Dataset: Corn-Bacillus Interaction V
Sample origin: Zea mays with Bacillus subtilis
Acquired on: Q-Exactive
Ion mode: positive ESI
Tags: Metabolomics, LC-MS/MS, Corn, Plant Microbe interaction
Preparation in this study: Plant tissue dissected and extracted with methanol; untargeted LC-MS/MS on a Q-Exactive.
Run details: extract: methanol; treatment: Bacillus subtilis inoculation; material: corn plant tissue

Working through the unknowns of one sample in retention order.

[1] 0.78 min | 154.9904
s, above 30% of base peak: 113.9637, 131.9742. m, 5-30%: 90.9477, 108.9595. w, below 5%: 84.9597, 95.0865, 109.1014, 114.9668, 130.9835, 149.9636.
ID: Likely inorganic or metal-containing ion.

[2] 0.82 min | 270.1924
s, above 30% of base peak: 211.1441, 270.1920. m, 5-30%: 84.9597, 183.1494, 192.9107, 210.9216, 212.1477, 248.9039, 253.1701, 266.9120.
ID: Ion C12H24N5O2+, likely [M+H]+ of C12H23N5O2; structure open. This scan alone may not settle the call.
Ranked candidates for C12H23N5O2 [M+H]+: 21% cyclo(L-Leu-Arg), CC(C)CC1NC(=O)C(CCCNC(=N)N)NC1=O | 3% CCC(C)C1NC(=O)C(CCCNC(=N)N)NC1=O (in silico) | 76% not listed

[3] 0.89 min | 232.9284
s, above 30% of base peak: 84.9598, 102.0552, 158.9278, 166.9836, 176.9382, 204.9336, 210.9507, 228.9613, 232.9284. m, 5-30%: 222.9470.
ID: Likely inorganic or metal-containing ion.

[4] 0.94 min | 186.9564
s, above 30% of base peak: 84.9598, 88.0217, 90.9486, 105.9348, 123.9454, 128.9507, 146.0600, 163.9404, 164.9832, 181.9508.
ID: Likely inorganic or metal-containing ion.

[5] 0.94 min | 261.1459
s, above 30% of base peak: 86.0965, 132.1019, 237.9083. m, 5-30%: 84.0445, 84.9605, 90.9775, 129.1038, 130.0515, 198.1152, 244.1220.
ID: Tentatively gamma-Glutamylleucine, CC(C)CC(NC(=O)CCC(N)C(=O)O)C(=O)O or a related isomer (C11H20N2O5, [M+H]+). This scan alone may not settle the call.
Ranked candidates for C11H20N2O5 [M+H]+: 20% gamma-Glutamylleucine, CC(C)CC(NC(=O)CCC(N)C(=O)O)C(=O)O | 8% gamma-Glu-Ile, CCC(C)C(NC(=O)CCC(N)C(=O)O)C(=O)O | 72% not listed

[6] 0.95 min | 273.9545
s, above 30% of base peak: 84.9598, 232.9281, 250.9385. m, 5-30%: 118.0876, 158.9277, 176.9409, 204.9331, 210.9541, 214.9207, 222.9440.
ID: Likely inorganic or metal-containing ion.

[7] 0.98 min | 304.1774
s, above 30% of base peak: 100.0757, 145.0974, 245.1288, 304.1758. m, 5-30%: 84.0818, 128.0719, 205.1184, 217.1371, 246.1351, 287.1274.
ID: Tentatively N=C(N)NCCCC1NC(=O)C(Cc2ccccc2)NC1=O or a related isomer (C15H21N5O2, [M+H]+). Likely class: Carboxylic acids and derivatives. This scan alone may not settle the call.
Ranked candidates for C15H21N5O2 [M+H]+: 65% N=C(N)NCCCC1NC(=O)C(Cc2ccccc2)NC1=O | 35% not listed

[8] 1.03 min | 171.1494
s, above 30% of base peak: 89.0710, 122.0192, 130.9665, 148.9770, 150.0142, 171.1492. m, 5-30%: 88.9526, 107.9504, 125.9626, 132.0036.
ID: Best ion formula, uncertain: C9H19N2O+. This scan alone may not settle the call. Some main peaks are unassigned, so the spectrum may be mixed.

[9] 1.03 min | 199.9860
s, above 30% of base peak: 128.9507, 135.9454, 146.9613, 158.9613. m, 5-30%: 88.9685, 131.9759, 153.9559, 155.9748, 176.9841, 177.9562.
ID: Likely inorganic or metal-containing ion.

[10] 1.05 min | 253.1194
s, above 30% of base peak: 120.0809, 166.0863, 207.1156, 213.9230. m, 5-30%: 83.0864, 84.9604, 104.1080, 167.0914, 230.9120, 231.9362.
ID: Best ion formula, uncertain: C12H17N2O4+.
Ranked candidates for C12H16N2O4 [M+H]+: 13% Ser-phe, NC(CO)C(=O)NC(Cc1ccccc1)C(=O)O | 87% not listed

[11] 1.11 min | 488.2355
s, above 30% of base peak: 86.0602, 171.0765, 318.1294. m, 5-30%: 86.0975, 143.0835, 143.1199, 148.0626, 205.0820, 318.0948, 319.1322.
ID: Assigned ions: 318.1294 C12H20N3O7+, 205.0820 C7H13N2O5+, 171.0765 C7H11N2O3+, 148.0626 C6H6N5+, 86.0975 C5H12N+, 86.0602 C4H8NO+. Tentatively CC(C)CC(NC(=O)CN)C(=O)N1CC(O)CC1C(=O)NCC(=O)NC(CCC(=O)O)C(=O)O or a related isomer (C20H33N5O9, [M+H]+).
Ranked candidates for C20H33N5O9 [M+H]+: 41% CC(C)CC(NC(=O)CN)C(=O)N1CC(O)CC1C(=O)NCC(=O)NC(CCC(=O)O)C(=O)O | 4% CCC(C)C(NC(=O)CN)C(=O)N1CC(O)CC1C(=O)NCC(=O)NC(CCC(=O)O)C(=O)O (in silico) | 55% not listed

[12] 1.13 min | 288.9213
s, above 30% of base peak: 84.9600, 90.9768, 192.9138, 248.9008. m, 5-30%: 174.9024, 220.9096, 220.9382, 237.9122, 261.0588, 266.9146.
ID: Likely inorganic or metal-containing ion.

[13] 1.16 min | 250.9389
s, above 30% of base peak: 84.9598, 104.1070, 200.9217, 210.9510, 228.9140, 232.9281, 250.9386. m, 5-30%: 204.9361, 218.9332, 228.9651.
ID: Likely inorganic or metal-containing ion.

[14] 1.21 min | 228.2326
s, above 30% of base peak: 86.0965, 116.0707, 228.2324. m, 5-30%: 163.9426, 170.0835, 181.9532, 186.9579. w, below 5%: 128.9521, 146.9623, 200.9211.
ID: Best ion formula, uncertain: C14H30NO+. This scan alone may not settle the call. Some main peaks are unassigned, so the spectrum may be mixed.

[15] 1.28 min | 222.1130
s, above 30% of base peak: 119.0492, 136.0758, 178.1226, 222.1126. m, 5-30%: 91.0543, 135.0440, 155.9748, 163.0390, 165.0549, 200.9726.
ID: Precursor loses CO2 to 178.1226, C3H9N to 163.0390. Ion C12H16NO3+, likely [M+H]+ of C12H15NO3; structure open.

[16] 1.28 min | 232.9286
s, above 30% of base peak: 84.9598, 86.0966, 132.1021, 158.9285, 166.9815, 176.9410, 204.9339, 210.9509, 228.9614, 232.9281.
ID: Likely inorganic or metal-containing ion. This scan alone may not settle the call.

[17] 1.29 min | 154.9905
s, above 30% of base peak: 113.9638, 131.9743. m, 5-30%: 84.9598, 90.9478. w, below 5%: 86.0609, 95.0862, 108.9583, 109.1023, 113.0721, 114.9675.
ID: Likely inorganic or metal-containing ion.

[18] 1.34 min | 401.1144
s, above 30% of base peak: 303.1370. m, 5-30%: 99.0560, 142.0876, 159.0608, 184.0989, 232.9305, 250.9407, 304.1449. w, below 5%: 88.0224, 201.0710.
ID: Precursor loses H3PO4 to 303.1370. [M+H]+ of C13H25N2O8PS; best candidate, uncertain: S-acetylphosphopantotheine, CC(=O)SCCNC(=O)CCNC(=O)C(O)C(C)(C)COP(=O)(O)O.
Ranked candidates for C13H25N2O8PS [M+H]+: 66% S-acetylphosphopantotheine, CC(=O)SCCNC(=O)CCNC(=O)C(O)C(C)(C)COP(=O)(O)O | 34% not listed

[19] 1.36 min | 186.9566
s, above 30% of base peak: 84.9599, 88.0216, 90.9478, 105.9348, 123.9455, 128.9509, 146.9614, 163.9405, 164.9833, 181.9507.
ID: Likely inorganic or metal-containing ion.

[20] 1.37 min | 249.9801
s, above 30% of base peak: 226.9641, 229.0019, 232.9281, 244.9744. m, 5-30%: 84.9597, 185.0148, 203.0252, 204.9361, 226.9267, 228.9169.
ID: Likely inorganic or metal-containing ion.

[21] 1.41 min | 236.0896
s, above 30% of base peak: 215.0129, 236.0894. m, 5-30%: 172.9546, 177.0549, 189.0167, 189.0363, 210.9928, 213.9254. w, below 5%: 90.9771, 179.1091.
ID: Composition C10H15NNaO4+; not identified further. This ion alone may not settle the call.

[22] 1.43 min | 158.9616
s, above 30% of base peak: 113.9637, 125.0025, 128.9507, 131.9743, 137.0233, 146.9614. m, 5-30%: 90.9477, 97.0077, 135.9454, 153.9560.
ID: Likely inorganic or metal-containing ion.

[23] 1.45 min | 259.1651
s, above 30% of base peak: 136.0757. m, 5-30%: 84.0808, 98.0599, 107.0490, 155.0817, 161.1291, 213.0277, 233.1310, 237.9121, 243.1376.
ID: Fragments: 136.0757 C8H10NO+, 84.0808 C5H10N+. Best ion formula, uncertain: C12H23N2O4+.

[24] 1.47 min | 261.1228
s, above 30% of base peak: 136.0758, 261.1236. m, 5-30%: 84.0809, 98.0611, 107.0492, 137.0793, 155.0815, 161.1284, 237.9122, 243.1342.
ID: Likely cyclo(tyrosyl-prolyl), O=C1NC(Cc2ccc(O)cc2)C(=O)N2CCCC12 or a close isomer (C14H16N2O3, [M+H]+). Likely class: Carboxylic acids and derivatives. This scan alone may not settle the call.
Ranked candidates for C14H16N2O3 [M+H]+: 75% cyclo(tyrosyl-prolyl), O=C1NC(Cc2ccc(O)cc2)C(=O)N2CCCC12 | 4% O=C1NC2CCCN(C2=O)C1Cc1ccc(O)cc1 | 21% not listed

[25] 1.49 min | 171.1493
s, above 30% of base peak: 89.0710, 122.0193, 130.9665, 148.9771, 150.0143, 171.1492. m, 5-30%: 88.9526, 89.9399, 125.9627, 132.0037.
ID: Best ion formula, uncertain: C9H19N2O+. May be an in-source fragment. Some main peaks are unassigned, so the spectrum may be mixed.

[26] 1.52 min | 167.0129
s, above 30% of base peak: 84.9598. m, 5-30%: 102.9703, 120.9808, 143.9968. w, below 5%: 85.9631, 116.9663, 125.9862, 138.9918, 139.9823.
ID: Likely inorganic or metal-containing ion.

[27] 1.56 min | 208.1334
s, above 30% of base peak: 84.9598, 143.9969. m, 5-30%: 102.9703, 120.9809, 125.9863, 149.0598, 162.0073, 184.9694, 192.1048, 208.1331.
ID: Precursor loses C3H9N to 149.0598. Best ion formula, uncertain: C12H18NO2+. Some main peaks are unassigned, so the spectrum may be mixed.

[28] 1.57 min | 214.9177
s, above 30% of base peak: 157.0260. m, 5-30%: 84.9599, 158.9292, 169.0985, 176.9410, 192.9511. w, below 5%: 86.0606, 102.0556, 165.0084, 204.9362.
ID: Likely inorganic or metal-containing ion.

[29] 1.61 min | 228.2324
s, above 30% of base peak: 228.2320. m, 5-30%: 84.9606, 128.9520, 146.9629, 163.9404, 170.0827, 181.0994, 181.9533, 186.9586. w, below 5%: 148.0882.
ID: Likely inorganic or metal-containing ion.

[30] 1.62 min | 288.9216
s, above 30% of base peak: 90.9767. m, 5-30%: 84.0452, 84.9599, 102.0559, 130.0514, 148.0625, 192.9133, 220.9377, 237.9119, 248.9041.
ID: Likely inorganic or metal-containing ion.
